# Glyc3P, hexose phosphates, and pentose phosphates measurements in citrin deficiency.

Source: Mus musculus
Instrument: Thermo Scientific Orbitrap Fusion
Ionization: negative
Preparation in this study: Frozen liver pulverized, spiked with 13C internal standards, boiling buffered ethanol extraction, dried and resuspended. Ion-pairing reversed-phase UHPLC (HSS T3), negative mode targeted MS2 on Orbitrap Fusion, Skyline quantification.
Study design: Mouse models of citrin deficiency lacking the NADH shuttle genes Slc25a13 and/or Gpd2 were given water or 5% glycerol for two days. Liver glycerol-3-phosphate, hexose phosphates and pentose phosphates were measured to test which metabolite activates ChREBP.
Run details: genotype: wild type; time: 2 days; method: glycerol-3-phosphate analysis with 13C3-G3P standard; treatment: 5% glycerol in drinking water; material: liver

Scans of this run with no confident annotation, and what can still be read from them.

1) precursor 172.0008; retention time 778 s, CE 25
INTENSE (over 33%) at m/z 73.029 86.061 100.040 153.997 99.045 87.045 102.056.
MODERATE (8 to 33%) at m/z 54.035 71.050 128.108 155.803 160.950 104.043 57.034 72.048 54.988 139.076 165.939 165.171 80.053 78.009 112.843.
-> No formula scored well. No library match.

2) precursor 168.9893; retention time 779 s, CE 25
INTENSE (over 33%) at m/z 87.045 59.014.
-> No formula scored well. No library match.

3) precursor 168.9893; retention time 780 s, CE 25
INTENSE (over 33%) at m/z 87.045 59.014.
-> No formula scored well. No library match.

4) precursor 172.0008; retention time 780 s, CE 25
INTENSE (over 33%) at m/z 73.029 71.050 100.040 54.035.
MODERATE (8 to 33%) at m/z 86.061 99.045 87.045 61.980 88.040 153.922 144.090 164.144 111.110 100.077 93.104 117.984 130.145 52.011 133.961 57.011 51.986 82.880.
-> No formula scored well. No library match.

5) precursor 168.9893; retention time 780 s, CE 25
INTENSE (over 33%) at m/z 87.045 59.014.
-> No formula scored well. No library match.

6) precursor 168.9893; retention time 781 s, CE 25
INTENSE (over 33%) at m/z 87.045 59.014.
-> No formula scored well. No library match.

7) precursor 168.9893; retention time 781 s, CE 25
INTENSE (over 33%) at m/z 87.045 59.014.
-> No formula scored well. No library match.

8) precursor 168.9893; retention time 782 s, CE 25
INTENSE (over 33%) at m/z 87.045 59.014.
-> No formula scored well. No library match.
